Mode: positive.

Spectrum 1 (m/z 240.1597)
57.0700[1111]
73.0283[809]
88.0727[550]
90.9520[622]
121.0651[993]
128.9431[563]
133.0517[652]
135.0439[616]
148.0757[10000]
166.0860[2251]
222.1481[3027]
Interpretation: Best structure, with high confidence: Salbutamol, CC(C)(C)NCC(O)c1ccc(O)c(CO)c1 (C13H21NO3, [M+H]+). Some main peaks are unassigned, so the spectrum may be mixed. tR 2.5 min.

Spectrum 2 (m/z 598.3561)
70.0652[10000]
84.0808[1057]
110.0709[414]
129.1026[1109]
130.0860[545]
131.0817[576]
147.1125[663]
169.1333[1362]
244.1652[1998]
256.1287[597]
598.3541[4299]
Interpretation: Tentative composition C27H48N7O8+. Another ion of the same compound would help confirm this. tR 2.9 min.
Peaks:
70.0652: C4H8N+
84.0808: C5H10N+
110.0709: C5H8N3+
129.1026: C6H13N2O+
130.0860: C6H12NO2+
131.0817: C5H11N2O2+
147.1125: C6H15N2O2+
169.1333: C9H17N2O+
244.1652: C11H22N3O3+
256.1287: C11H18N3O4+
598.3541: C27H48N7O8+ precursor

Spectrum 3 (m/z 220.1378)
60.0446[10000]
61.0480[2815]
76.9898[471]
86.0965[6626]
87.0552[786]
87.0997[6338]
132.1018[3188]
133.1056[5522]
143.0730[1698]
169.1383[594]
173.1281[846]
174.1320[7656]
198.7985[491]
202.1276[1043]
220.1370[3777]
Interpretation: The ion is C9H19N2O4+. The selected precursor is its M+1 isotope peak. tR 1.7 min.

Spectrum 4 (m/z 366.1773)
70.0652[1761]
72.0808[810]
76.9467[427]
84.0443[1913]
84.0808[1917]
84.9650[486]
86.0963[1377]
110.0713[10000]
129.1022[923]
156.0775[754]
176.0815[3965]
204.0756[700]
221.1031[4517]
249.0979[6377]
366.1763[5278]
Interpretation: Likely formula C16H25N5O6 ([M+H-H2O]+, ion C16H24N5O5+). A better scan would help confirm this. tR 2.9 min.
Ranked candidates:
CC(C)C(NC(=O)C(Cc1cnc[nH]1)NC(=O)C1CCC(=O)N1)C(=O)O as [M+H]+ (in silico): 0.10
CC(C)C(NC(=O)C(Cc1cnc[nH]1)NC(=O)C(N)CCC(=O)O)C(=O)O as [M+H-H2O]+: 0.10
none of these: 0.80
Peaks:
70.0652: C4H8N+
72.0808: C4H10N+
84.0443: C4H6NO+
84.0808: C5H10N+
86.0963: C5H12N+
110.0713: C5H8N3+
129.1022: C6H13N2O+
156.0775: C6H10N3O2+
176.0815: C9H10N3O+
221.1031: C10H13N4O2+
249.0979: C11H13N4O3+
366.1763: C16H24N5O5+ precursor

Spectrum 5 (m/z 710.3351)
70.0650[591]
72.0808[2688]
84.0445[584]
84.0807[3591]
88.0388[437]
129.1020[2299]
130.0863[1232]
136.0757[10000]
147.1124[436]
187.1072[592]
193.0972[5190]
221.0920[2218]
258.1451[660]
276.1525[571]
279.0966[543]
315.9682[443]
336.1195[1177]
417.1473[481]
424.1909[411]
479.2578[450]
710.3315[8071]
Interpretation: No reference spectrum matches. Formula candidates: C30H52N3O16+ 0.65. If C30H52N3O16+: main product ions: 424.1909 C16H30N3O10+, 336.1195 C15H18N3O6+, 279.0966 C13H15N2O5+, 258.1451 C11H20N3O4+, 221.0920 C11H13N2O3+, 193.0972 C10H13N2O2+, 187.1072 C8H15N2O3+, 147.1124 C6H15N2O2+, 136.0757 C8H10NO+, 130.0863 C6H12NO2+, 129.1020 C6H13N2O+, 88.0388 C3H6NO2+, 84.0807 C5H10N+, 84.0445 C4H6NO+, 72.0808 C4H10N+, 70.0650 C4H8N+. tR 3.0 min.

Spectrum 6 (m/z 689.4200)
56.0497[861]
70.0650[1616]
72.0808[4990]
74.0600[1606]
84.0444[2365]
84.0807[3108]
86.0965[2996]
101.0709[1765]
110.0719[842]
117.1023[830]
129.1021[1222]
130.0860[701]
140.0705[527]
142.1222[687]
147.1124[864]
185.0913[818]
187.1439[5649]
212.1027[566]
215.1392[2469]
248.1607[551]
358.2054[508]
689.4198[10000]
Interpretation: Tentative composition C30H57N8O10+. Another ion of the same compound would help confirm this. tR 3.1 min.
Peaks:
56.0497: C3H6N+
70.0650: C4H8N+
72.0808: C4H10N+
74.0600: C3H8NO+
84.0444: C4H6NO+
84.0807: C5H10N+
86.0965: C5H12N+
101.0709: C4H9N2O+
110.0719: C5H8N3+
117.1023: C5H13N2O+
129.1021: C6H13N2O+
130.0860: C6H12NO2+
140.0705: C7H10NO2+
142.1222: C8H16NO+
147.1124: C6H15N2O2+
185.0913: C8H13N2O3+
187.1439: C9H19N2O2+
212.1027: C9H14N3O3+
215.1392: C10H19N2O3+
248.1607: C10H22N3O4+
358.2054: C10H28N7O7+
689.4198: C30H57N8O10+ precursor

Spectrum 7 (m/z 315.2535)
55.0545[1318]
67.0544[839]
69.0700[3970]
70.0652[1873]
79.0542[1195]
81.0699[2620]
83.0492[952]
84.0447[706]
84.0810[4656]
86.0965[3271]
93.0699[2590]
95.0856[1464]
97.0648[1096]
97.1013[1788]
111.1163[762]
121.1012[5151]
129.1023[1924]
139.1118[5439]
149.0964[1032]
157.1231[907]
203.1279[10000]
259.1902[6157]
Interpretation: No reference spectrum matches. No formula scored well. Precursor loses C4H8 to 259.1902. Low-mass fragments fit 139.1118 C9H15O+, 111.1163 C8H15+, 97.1013 C7H13+, 97.0648 C6H9O+, 95.0856 C7H11+, 93.0699 C7H9+, 86.0965 C5H12N+, 84.0810 C5H10N+, 84.0447 C4H6NO+, 83.0492 C5H7O+, 81.0699 C6H9+, 79.0542 C6H7+, 70.0652 C4H8N+, 69.0700 C5H9+, 67.0544 C5H7+, 55.0545 C4H7+. Possible markers: 86.0965 (leucine or isoleucine immonium), 84.0810 (lysine or pipecolate immonium), 70.0652 (proline immonium). tR 3.1 min.

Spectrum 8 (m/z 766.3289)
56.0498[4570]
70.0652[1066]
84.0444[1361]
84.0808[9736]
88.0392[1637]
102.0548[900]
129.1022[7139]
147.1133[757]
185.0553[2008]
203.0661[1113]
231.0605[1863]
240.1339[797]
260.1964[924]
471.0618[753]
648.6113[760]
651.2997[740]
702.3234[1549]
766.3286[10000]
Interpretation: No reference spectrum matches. No formula scored well. Low-mass fragments fit 147.1133 C6H15N2O2+, 129.1022 C6H13N2O+, 102.0548 C4H8NO2+, 88.0392 C3H6NO2+, 84.0808 C5H10N+, 84.0444 C4H6NO+, 70.0652 C4H8N+, 56.0498 C3H6N+. Possible markers: 84.0808 (lysine or pipecolate immonium). tR 3.1 min.

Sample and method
Sample origin: Homo sapiens
Mass spectrometer: Q Exactive
Run details: treatment: after Trikafta; clinical group: cystic fibrosis
Study: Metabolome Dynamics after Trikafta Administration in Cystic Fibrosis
Keywords: Cystic fibrosis, TRIKAFTA
MassIVE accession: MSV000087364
